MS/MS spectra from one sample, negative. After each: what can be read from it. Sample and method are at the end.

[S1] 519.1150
strong (>30%): 137.0246 [C7H5O3-] 93.0346 [C6H5O-]
medium (5-30%): 115.0038 [C4H3O4-] 71.0139 [C3H3O2-] 133.0145 [C4H5O5-]
weak (<5%): 403.1040 [C20H19O9-] 121.0297 [C7H5O2-]
What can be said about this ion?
Best ion formula, uncertain: C24H23O13-. Estimated probability 0.51. Collision energy 27.5.

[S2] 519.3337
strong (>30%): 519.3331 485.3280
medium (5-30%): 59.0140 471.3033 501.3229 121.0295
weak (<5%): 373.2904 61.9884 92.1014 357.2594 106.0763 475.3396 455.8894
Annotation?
Losses from the precursor: H2O to 501.3229. Formula candidates: C31H43N4O3-, score 0.53. If C31H43N4O3-: assigned ions: 501.3229 C31H41N4O2-, 373.2904 C28H37-, 121.0295 C7H5O2-, 59.0140 C2H3O2-. Collision energy 27.5.

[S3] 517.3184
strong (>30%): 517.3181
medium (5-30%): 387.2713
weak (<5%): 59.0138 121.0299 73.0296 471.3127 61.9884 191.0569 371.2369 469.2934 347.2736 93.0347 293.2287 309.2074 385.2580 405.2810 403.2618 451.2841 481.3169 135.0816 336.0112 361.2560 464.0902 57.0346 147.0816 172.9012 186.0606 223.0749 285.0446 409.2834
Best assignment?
Losses from the precursor: CH2O2 to 471.3127. Fragments with one fitting formula: 135.0816 C9H11O-, 93.0347 C6H5O-, 73.0296 C3H5O2-, 59.0138 C2H3O2-, 57.0346 C3H5O-. Collision energy 27.5.

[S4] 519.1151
strong (>30%): 121.0296 [C7H5O2-]
medium (5-30%): 71.0138 [C3H3O2-] 237.0407 [C11H9O6-] 115.0039 [C4H3O4-] 135.0301 [C4H7O5-]
weak (<5%): 75.0087 163.0404
Which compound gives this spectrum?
Best ion formula, uncertain: C24H23O13-. Estimated probability 0.51. Collision energy 27.5.

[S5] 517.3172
strong (>30%): 517.3185 [C30H45O7- precursor]
medium (5-30%): 487.3076 [C29H43O6-] 469.2984 [C29H41O5-] 59.0140 [C2H3O2-] 451.2859 [C29H39O4-]
weak (<5%): 85.0298 [C4H5O2-] 121.0297 [C7H5O2-] 71.0141 [C3H3O2-] 57.0347 [C3H5O-] 87.0456 [C4H7O2-] 191.0556 [C7H11O6-] 407.2997 93.0345 [C6H5O-] 274.0676 310.1032 96.0021 124.1447 70.0113
Best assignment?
Best ion formula, uncertain: C30H45O7-. Estimated probability 0.83. Collision energy 27.5.

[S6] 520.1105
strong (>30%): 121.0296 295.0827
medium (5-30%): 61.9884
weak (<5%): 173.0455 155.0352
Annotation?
Formula candidates: C23H22NO13-, score 0.64. If C23H22NO13-: peaks explained: 295.0827 C14H15O7-, 121.0296 C7H5O2-. Collision energy 27.5.

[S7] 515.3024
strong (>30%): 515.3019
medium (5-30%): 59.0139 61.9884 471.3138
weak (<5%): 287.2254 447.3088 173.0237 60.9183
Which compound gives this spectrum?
Losses from the precursor: CO2 to 471.3138. Fragments with one fitting formula: 59.0139 C2H3O2-. Formula candidates: C31H39N4O3-, score 0.14. Collision energy 27.5.

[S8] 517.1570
strong (>30%): 401.1459 [C18H25O10-] 177.0407 [C6H9O6-]
medium (5-30%): 75.0089 [C2H3O3-] 71.0140 [C3H3O2-] 179.1079 [C11H15O2-] 85.0297 [C4H5O2-] 59.0139 [C2H3O2-] 121.0296 [C7H5O2-] 129.0195 [C5H5O4-] 87.0089 [C3H3O3-] 57.0346 [C3H5O-] 115.0038 [C4H3O4-] 99.0089 [C4H3O3-] 89.0246 [C3H5O3-] 135.1182 [C10H15-] 383.1346 [C18H23O9-] 517.1585 [C22H29O14- precursor]
weak (<5%): 223.0981 [C12H15O4-] 161.0974 [C11H13O-] 73.0298 [C3H5O2-] 191.0562 [C7H11O6-] 97.0295 [C5H5O2-] 101.0247 [C4H5O3-] 357.1557 195.0516 72.9933 83.0141
What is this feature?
Ion C22H29O14-, likely [M-H]- of C22H30O14; structure open. Estimated probability 0.85. Collision energy 27.5.

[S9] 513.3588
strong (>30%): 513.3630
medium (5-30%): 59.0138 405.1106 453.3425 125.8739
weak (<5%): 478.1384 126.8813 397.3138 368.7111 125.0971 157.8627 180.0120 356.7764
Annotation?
Fragments with one fitting formula: 125.0971 C8H13O-, 59.0138 C2H3O2-. Collision energy 27.5.

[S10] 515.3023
strong (>30%): 515.3022 [C30H43O7- precursor]
medium (5-30%): 59.0139 [C2H3O2-]
weak (<5%): 441.3026 [C28H41O4-] 467.2808 [C29H39O5-] 485.2891 72.9932 [C2HO3-] 85.0293 [C4H5O2-] 203.8275 85.0212 155.9412 250.7749 53.9275
Identity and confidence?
Best ion formula, uncertain: C30H43O7-. Estimated probability 0.74. Collision energy 27.5.

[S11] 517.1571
strong (>30%): 88.9882 [C2HO4-]
medium (5-30%): 60.9932 [CHO3-] 59.0139 [C2H3O2-] 191.0567 [C7H11O6-]
weak (<5%): 121.0294 71.0139 135.0454 401.1450 89.0245
Annotation?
Ion C22H29O14-, likely [M-H]- of C22H30O14; structure open. Estimated probability 0.73. Collision energy 27.5.

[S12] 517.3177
strong (>30%): 517.3181 [C30H45O7- precursor] 469.2968 [C29H41O5-]
medium (5-30%): 487.3073 [C29H43O6-]
What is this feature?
Best ion formula, uncertain: C30H45O7-. Estimated probability 0.65. Collision energy 27.5.

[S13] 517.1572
strong (>30%): 401.1457 [C18H25O10-] 177.0407 [C6H9O6-]
medium (5-30%): 75.0087 [C2H3O3-] 71.0138 [C3H3O2-] 179.1079 [C11H15O2-] 59.0139 [C2H3O2-] 85.0295 [C4H5O2-] 87.0088 [C3H3O3-] 129.0195 [C5H5O4-] 115.0037 [C4H3O4-] 99.0088 [C4H3O3-] 517.1533 [C22H29O14- precursor] 57.0345 [C3H5O-] 357.1554 [C17H25O8-] 133.0142 [C4H5O5-] 135.1182 [C10H15-] 72.9932 [C2HO3-] 133.0662 [C9H9O-]
weak (<5%): 195.0512 [C6H11O7-] 383.1362 [C18H23O9-] 101.0245 [C4H5O3-] 89.0245 [C3H5O3-] 121.0298 [C7H5O2-] 159.0300 [C6H7O5-] 223.0977 73.0296
Identity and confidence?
Ion C22H29O14-, likely [M-H]- of C22H30O14; structure open. Estimated probability 0.85. Collision energy 27.5.

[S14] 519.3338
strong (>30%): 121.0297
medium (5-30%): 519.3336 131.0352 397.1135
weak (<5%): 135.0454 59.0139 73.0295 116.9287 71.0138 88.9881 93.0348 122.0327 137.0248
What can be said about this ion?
Fragments with one fitting formula: 131.0352 C5H7O4-. Formula candidates: C30H47O7-, score 0.32. Collision energy 27.5.

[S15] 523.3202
strong (>30%): 487.3438 [C30H47O5-]
medium (5-30%): 441.3386 [C29H45O3-]
weak (<5%): 92.1082
Best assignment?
[M+Cl]- of C30H48O5; best candidate, uncertain: Asiatic Acid, CC1CCC2(C(=O)O)CCC3(C)C(=CCC4C5(C)CC(O)C(O)C(C)(CO)C5CCC43C)C2C1C. Estimated probability 0.51. Collision energy 27.5.
Ranked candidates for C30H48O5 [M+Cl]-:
- Asiatic Acid, CC1CCC2(C(=O)O)CCC3(C)C(=CCC4C5(C)CC(O)C(O)C(C)(CO)C5CCC43C)C2C1C, p=0.51
- euscaphic acid, CC1CCC2(C(=O)O)CCC3(C)C(=CCC4C5(C)CC(O)C(O)C(C)(C)C5CCC43C)C2C1(C)O, p=0.17
- uncaric acid, CC1CCC2(C(=O)O)CCC3(C)C(=CCC4C5(C)CCC(O)C(C)(C)C5C(O)CC43C)C2C1(C)O, p=0.08
- bayogenin, CC1(C)CCC2(C(=O)O)CCC3(C)C(=CCC4C5(C)CC(O)C(O)C(C)(CO)C5CCC43C)C2C1, p=0.04
- none of these, p=0.20

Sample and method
Study organism: Prunus persica
Acquired on: Q Exactive
Title: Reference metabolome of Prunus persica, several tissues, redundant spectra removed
